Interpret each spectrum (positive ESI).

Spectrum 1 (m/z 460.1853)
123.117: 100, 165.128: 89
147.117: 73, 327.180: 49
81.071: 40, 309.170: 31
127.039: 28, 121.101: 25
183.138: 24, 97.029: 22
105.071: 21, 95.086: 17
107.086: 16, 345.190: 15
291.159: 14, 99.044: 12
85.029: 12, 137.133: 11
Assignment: By mass alone: 147.117 C11H15+, 137.133 C10H17+, 123.117 C9H15+, 121.101 C9H13+, 107.086 C8H11+, 105.071 C8H9+, 95.086 C7H11+, 85.029 C4H5O2+, 81.071 C6H9+. It comes off at 252 s.

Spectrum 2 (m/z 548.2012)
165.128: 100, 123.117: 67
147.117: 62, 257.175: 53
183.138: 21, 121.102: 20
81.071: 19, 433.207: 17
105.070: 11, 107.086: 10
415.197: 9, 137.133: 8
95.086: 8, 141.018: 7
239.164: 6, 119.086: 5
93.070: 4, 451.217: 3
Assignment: Likely formula C20H34O14S ([M+NH4]+, ion C20H38NO14S+). Confidence 0.78. It comes off at 254 s.
Peaks: 257.175 C14H25O4+; 239.164 C14H23O3+; 183.138 C11H19O2+; 165.128 C11H17O+; 147.117 C11H15+; 141.018 C6H5O4+; 137.133 C10H17+; 123.117 C9H15+; 121.102 C9H13+; 119.086 C9H11+; 107.086 C8H11+; 105.070 C8H9+; 95.086 C7H11+; 93.070 C7H9+; 81.071 C6H9+

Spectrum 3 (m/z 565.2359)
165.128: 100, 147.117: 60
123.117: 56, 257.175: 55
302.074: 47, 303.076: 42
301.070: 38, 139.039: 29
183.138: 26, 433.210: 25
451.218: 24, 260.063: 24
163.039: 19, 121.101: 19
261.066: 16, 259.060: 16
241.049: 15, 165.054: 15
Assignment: By mass alone: 147.117 C11H15+, 123.117 C9H15+, 121.101 C9H13+. Candidate ion formulas, none certain: C22H37N4O13+, score 0.16. It comes off at 254 s.

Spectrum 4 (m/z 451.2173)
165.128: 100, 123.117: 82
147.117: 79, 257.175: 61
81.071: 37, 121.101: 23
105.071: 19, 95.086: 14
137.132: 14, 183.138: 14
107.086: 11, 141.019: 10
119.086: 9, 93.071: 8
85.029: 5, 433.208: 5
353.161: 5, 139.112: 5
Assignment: Candidate ion formulas, none certain: C20H35O11+, score 0.90. If right, neutral C20H34O11, [M+H]+. Assuming C20H35O11+: fragment formulas: 433.208 C20H33O10+, 353.161 C18H25O7+, 257.175 C14H25O4+, 183.138 C11H19O2+, 165.128 C11H17O+, 147.117 C11H15+, 141.019 C6H5O4+, 139.112 C9H15O+, 137.132 C10H17+, 123.117 C9H15+, 121.101 C9H13+, 119.086 C9H11+, 107.086 C8H11+, 105.071 C8H9+, 95.086 C7H11+, 93.071 C7H9+, 85.029 C4H5O2+, 81.071 C6H9+. It comes off at 255 s.

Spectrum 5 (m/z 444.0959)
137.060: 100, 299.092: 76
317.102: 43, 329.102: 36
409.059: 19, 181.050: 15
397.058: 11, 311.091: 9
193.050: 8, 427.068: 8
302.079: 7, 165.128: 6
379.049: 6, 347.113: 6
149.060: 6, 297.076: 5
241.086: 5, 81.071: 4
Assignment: Precursor loses H2O + NH3 to 409.059. Candidate ion formulas, none certain: C21H19ClN3O6+, score 0.14. It comes off at 258 s.

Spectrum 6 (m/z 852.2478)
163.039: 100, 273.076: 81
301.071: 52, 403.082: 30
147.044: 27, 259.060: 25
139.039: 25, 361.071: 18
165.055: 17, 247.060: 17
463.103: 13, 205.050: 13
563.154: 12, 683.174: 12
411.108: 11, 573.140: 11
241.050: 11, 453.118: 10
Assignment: Tentatively Oc1ccc(C2c3c4c(c(O)c(C5c6ccc(O)cc6OC(c6ccc(O)c(O)c6)C5O)c3OC(c3ccc(O)c(O)c3)C2O)CC(O)C(c2ccc(O)c(O)c2)O4)c(O)c1 or a related isomer (C45H38O16, [M+NH4]+). Confidence 0.52. It comes off at 261 s.
Peaks: 683.174 C37H31O13+ (loss of C8H11NO3); 573.140 C31H25O11+; 463.103 C25H19O9+; 453.118 C24H21O9+; 411.108 C22H19O8+; 403.082 C23H15O7+; 361.071 C21H13O6+; 301.071 C16H13O6+; 273.076 C15H13O5+; 259.060 C14H11O5+; 247.060 C13H11O5+; 241.050 C14H9O4+; 205.050 C11H9O4+; 165.055 C9H9O3+; 163.039 C9H7O3+; 147.044 C9H7O2+; 139.039 C7H7O3+
Structure candidates for C45H38O16 [M+NH4]+, most likely first: Fisetinidol-(4beta->8)-catechin-(6->4beta)-ent-fisetinidol, Oc1ccc2c(c1)OC(c1ccc(O)c(O)c1)C(O)C2c1c(O)c2c(c(C3c4ccc(O)cc4OC(c4ccc(O)c(O)c4)C3O)c1O)OC(c1ccc(O)c(O)c1)C(O)C2 0.19; Oc1ccc(C2c3c(O)c(C4c5ccc(O)cc5OC(c5ccc(O)c(O)c5)C4O)c4c(c3OC(c3ccc(O)c(O)c3)C2O)CC(O)C(c2ccc(O)c(O)c2)O4)c(O)c1 0.10; Oc1ccc(C2c3c4c(c(O)c(C5c6ccc(O)cc6OC(c6ccc(O)c(O)c6)C5O)c3OC(c3ccc(O)c(O)c3)C2O)CC(O)C(c2ccc(O)c(O)c2)O4)c(O)c1 0.03; other 0.68

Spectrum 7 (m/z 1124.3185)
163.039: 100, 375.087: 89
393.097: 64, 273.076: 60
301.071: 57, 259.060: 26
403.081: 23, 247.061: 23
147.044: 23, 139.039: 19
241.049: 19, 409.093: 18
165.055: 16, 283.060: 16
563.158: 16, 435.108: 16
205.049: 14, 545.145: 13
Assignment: Likely formula C60H50O21 ([M+NH4]+, ion C60H54NO21+). Class: Flavonoids. Confidence 0.80. It comes off at 263 s.
Peaks: 435.108 C24H19O8+; 409.093 C22H17O8+; 403.081 C23H15O7+; 393.097 C22H17O7+; 375.087 C22H15O6+; 301.071 C16H13O6+; 283.060 C16H11O5+; 273.076 C15H13O5+; 259.060 C14H11O5+; 247.061 C13H11O5+; 241.049 C14H9O4+; 205.049 C11H9O4+; 165.055 C9H9O3+; 163.039 C9H7O3+; 147.044 C9H7O2+; 139.039 C7H7O3+
Structure candidates for C60H50O21 [M+NH4]+, most likely first: Oc1ccc2c(c1)OC(c1ccc(O)c(O)c1)C(O)C2c1cc2c(cc1O)OC(c1ccc(O)c(O)c1)C(O)C2c1c(O)c(C2c3ccc(O)cc3OC(c3ccc(O)c(O)c3)C2O)c(O)c2c1OC(c1ccc(O)c(O)c1)C(O)C2 0.14; Oc1ccc2c(c1)OC(c1ccc(O)c(O)c1)C(O)C2c1cc2c(cc1O)OC(c1ccc(O)c(O)c1)C(O)C2c1cc2c(cc1O)OC(c1ccc(O)c(O)c1)C(O)C2c1c(O)cc2c(c1O)CC(O)C(c1ccc(O)c(O)c1)O2 0.07; Oc1ccc2c(c1)OC(c1ccc(O)c(O)c1)C(O)C2c1cc2c(cc1O)OC(c1ccc(O)c(O)c1)C(O)C2c1c(O)c2c(c(C3c4ccc(O)cc4OC(c4ccc(O)c(O)c4)C3O)c1O)OC(c1ccc(O)c(O)c1)C(O)C2 0.04; other 0.75

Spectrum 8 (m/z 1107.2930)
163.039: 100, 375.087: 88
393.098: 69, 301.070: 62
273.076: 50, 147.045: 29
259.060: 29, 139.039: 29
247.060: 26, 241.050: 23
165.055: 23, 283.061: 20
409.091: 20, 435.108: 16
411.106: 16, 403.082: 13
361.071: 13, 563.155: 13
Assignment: Ion formula probably C60H51O21+. Confidence 0.56. It comes off at 264 s.
Peaks: 435.108 C24H19O8+; 409.091 C22H17O8+; 403.082 C23H15O7+; 393.098 C22H17O7+; 375.087 C22H15O6+; 361.071 C21H13O6+; 301.070 C16H13O6+; 283.061 C16H11O5+; 273.076 C15H13O5+; 259.060 C14H11O5+; 247.060 C13H11O5+; 241.050 C14H9O4+; 165.055 C9H9O3+; 163.039 C9H7O3+; 147.045 C9H7O2+; 139.039 C7H7O3+
Structure candidates for C60H50O21 [M+H]+, most likely first: Oc1ccc2c(c1)OC(c1ccc(O)c(O)c1)C(O)C2c1cc2c(cc1O)OC(c1ccc(O)c(O)c1)C(O)C2c1c(O)c(C2c3ccc(O)cc3OC(c3ccc(O)c(O)c3)C2O)c(O)c2c1OC(c1ccc(O)c(O)c1)C(O)C2 0.09; Oc1ccc2c(c1)OC(c1ccc(O)c(O)c1)C(O)C2c1cc2c(cc1O)OC(c1ccc(O)c(O)c1)C(O)C2c1c(O)c2c(c(C3c4ccc(O)cc4OC(c4ccc(O)c(O)c4)C3O)c1O)OC(c1ccc(O)c(O)c1)C(O)C2 0.05; other 0.86

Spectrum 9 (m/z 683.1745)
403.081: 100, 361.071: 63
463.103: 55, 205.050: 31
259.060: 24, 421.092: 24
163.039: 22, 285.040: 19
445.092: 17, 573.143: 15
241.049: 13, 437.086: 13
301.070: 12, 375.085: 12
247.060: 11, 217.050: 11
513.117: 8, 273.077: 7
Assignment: Candidate ion formulas, none certain: C35H32NaO13+, score 0.11; C37H31O13+, score 0.09. It comes off at 269 s.

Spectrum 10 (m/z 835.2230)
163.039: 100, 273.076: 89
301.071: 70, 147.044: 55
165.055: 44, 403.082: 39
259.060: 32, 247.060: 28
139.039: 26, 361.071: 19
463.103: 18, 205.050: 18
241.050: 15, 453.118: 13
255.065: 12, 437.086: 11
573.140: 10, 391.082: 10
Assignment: Tentatively Oc1ccc(C2c3c4c(c(O)c(C5c6ccc(O)cc6OC(c6ccc(O)c(O)c6)C5O)c3OC(c3ccc(O)c(O)c3)C2O)CC(O)C(c2ccc(O)c(O)c2)O4)c(O)c1 or a related isomer (C45H38O16, [M+H]+). Confidence 0.52. It comes off at 273 s.
Peaks: 573.140 C31H25O11+; 463.103 C25H19O9+; 453.118 C24H21O9+; 437.086 C23H17O9+; 403.082 C23H15O7+; 391.082 C22H15O7+; 361.071 C21H13O6+; 301.071 C16H13O6+; 273.076 C15H13O5+; 259.060 C14H11O5+; 255.065 C15H11O4+; 247.060 C13H11O5+; 241.050 C14H9O4+; 205.050 C11H9O4+; 165.055 C9H9O3+; 163.039 C9H7O3+; 147.044 C9H7O2+; 139.039 C7H7O3+
Structure candidates for C45H38O16 [M+H]+, most likely first: Fisetinidol-(4beta->8)-catechin-(6->4beta)-ent-fisetinidol, Oc1ccc2c(c1)OC(c1ccc(O)c(O)c1)C(O)C2c1c(O)c2c(c(C3c4ccc(O)cc4OC(c4ccc(O)c(O)c4)C3O)c1O)OC(c1ccc(O)c(O)c1)C(O)C2 0.14; Oc1ccc(C2c3c(O)c(C4c5ccc(O)cc5OC(c5ccc(O)c(O)c5)C4O)c4c(c3OC(c3ccc(O)c(O)c3)C2O)CC(O)C(c2ccc(O)c(O)c2)O4)c(O)c1 0.07; Oc1ccc(C2c3c4c(c(O)c(C5c6ccc(O)cc6OC(c6ccc(O)c(O)c6)C5O)c3OC(c3ccc(O)c(O)c3)C2O)CC(O)C(c2ccc(O)c(O)c2)O4)c(O)c1 0.04; other 0.75

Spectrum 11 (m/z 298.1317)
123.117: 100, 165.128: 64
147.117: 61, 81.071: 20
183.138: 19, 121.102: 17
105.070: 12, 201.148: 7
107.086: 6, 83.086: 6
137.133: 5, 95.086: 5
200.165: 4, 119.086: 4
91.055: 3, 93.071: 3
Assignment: By mass alone: 147.117 C11H15+, 137.133 C10H17+, 123.117 C9H15+, 121.102 C9H13+, 107.086 C8H11+, 105.070 C8H9+, 83.086 C6H11+, 81.071 C6H9+. Candidate ion formulas, none certain: C14H21ClN3O2+, score 0.28. It comes off at 280 s.

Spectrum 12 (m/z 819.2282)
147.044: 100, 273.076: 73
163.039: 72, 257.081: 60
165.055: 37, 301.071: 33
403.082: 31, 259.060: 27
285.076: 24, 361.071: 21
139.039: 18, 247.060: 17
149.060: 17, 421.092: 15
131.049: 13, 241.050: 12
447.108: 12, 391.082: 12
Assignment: Likely formula C45H38O15 ([M+H]+, ion C45H39O15+). Confidence 0.99. It comes off at 288 s.
Peaks: 447.108 C25H19O8+; 421.092 C23H17O8+; 403.082 C23H15O7+; 391.082 C22H15O7+; 361.071 C21H13O6+; 301.071 C16H13O6+; 285.076 C16H13O5+; 273.076 C15H13O5+; 259.060 C14H11O5+; 257.081 C15H13O4+; 247.060 C13H11O5+; 241.050 C14H9O4+; 165.055 C9H9O3+; 163.039 C9H7O3+; 149.060 C9H9O2+; 147.044 C9H7O2+; 139.039 C7H7O3+; 131.049 C9H7O+
Structure candidates for C45H38O15 [M+H]+, most likely first: Oc1ccc(C2c3c(O)c(C4CC(c5ccc(O)c(O)c5)Oc5cc(O)ccc54)c4c(c3OC(c3ccc(O)c(O)c3)C2O)CC(O)C(c2ccc(O)c(O)c2)O4)c(O)c1 (in silico) 0.07; Oc1ccc(C2c3c4c(c(O)c(C5CC(c6ccc(O)c(O)c6)Oc6cc(O)ccc65)c3OC(c3ccc(O)c(O)c3)C2O)CC(O)C(c2ccc(O)c(O)c2)O4)c(O)c1 (in silico) 0.03; other 0.90

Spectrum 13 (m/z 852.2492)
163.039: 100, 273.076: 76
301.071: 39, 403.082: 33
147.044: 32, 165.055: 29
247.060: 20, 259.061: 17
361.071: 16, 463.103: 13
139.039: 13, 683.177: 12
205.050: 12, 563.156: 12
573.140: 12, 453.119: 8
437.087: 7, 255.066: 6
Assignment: Tentatively Oc1ccc(C2c3c4c(c(O)c(C5c6ccc(O)cc6OC(c6ccc(O)c(O)c6)C5O)c3OC(c3ccc(O)c(O)c3)C2O)CC(O)C(c2ccc(O)c(O)c2)O4)c(O)c1 or a related isomer (C45H38O16, [M+NH4]+). Class: Flavonoids. Confidence 0.52. It comes off at 291 s.
Peaks: 683.177 C37H31O13+ (loss of C8H11NO3); 573.140 C31H25O11+; 563.156 C30H27O11+; 463.103 C25H19O9+; 453.119 C24H21O9+; 437.087 C23H17O9+; 403.082 C23H15O7+; 361.071 C21H13O6+; 301.071 C16H13O6+; 273.076 C15H13O5+; 259.061 C14H11O5+; 255.066 C15H11O4+; 247.060 C13H11O5+; 205.050 C11H9O4+; 165.055 C9H9O3+; 163.039 C9H7O3+; 147.044 C9H7O2+; 139.039 C7H7O3+
Structure candidates for C45H38O16 [M+NH4]+, most likely first: Fisetinidol-(4beta->8)-catechin-(6->4beta)-ent-fisetinidol, Oc1ccc2c(c1)OC(c1ccc(O)c(O)c1)C(O)C2c1c(O)c2c(c(C3c4ccc(O)cc4OC(c4ccc(O)c(O)c4)C3O)c1O)OC(c1ccc(O)c(O)c1)C(O)C2 0.19; Oc1ccc(C2c3c(O)c(C4c5ccc(O)cc5OC(c5ccc(O)c(O)c5)C4O)c4c(c3OC(c3ccc(O)c(O)c3)C2O)CC(O)C(c2ccc(O)c(O)c2)O4)c(O)c1 0.10; Oc1ccc(C2c3c4c(c(O)c(C5c6ccc(O)cc6OC(c6ccc(O)c(O)c6)C5O)c3OC(c3ccc(O)c(O)c3)C2O)CC(O)C(c2ccc(O)c(O)c2)O4)c(O)c1 0.03; other 0.68

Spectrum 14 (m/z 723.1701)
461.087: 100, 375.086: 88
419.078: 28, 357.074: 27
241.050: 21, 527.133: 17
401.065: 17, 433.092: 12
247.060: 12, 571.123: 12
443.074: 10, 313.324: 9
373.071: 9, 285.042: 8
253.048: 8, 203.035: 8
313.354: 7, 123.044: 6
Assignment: Candidate ion formulas, none certain: C37H32NaO14+, score 0.08. It comes off at 301 s.

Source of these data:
Sample origin: Psychotria insularum
MS platform: Q Exactive
Preparation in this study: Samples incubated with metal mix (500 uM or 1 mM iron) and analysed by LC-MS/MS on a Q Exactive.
Treatment: no metal added
Material: leaf extract
Data set: 10142020 Fe binding compounds
Keywords: psychotria insularum, leaf extract, iron-binding, flavonol glycosides
MassIVE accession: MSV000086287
